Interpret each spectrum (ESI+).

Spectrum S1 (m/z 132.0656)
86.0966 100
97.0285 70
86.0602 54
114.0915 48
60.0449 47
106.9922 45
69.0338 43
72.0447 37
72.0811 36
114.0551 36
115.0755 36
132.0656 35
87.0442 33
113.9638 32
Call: Tentative composition C5H10NO3+. Eluted at 0.2 min.

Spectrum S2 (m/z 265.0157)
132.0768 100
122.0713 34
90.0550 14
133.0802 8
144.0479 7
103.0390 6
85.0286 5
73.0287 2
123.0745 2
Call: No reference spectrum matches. Formula candidates: C6H10N4O4PS+, score 0.22; C7H10ClN4O3S+, score 0.17. Eluted at 0.2 min.

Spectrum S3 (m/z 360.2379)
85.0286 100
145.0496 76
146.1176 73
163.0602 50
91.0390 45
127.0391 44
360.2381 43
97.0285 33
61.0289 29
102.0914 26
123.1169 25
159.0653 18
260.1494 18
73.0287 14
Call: Tentative composition C18H34NO6+. Eluted at 1.4 min.
Peaks: 61.0289 C2H5O2+; 73.0287 C3H5O2+; 85.0286 C4H5O2+; 91.0390 C3H7O3+; 97.0285 C5H5O2+; 102.0914 C5H12NO+; 123.1169 C9H15+; 127.0391 C6H7O3+; 145.0496 C6H9O4+; 146.1176 C7H16NO2+; 159.0653 C7H11O4+; 163.0602 C6H11O5+; 260.1494 C12H22NO5+; 360.2381 C18H34NO6+ (precursor)

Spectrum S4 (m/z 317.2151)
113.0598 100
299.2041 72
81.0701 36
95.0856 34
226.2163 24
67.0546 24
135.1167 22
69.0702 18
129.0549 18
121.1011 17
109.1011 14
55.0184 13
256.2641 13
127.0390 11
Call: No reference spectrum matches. Formula candidates: C17H33O3S+, score 0.76. Assuming C17H33O3S+: fragment formulas: 299.2041 C17H31O2S+, 135.1167 C10H15+, 129.0549 C6H9O3+, 127.0390 C6H7O3+, 121.1011 C9H13+, 113.0598 C6H9O2+, 109.1011 C8H13+, 95.0856 C7H11+, 81.0701 C6H9+, 69.0702 C5H9+, 67.0546 C5H7+, 55.0184 C3H3O+. Mass differences fit H2O to 299.2041. Eluted at 4.4 min.

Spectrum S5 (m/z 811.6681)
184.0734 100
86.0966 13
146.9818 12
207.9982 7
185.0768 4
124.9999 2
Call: Probably SM 42:3;O2, C47H91N2O6P, as [M+H]+. Eluted at 6.8 min.
Peaks: 86.0966 C5H12N+; 184.0734 C5H15NO4P+

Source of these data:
Sample origin: Homo sapiens
Mass spectrometer: Q Exactive
Material: human milk
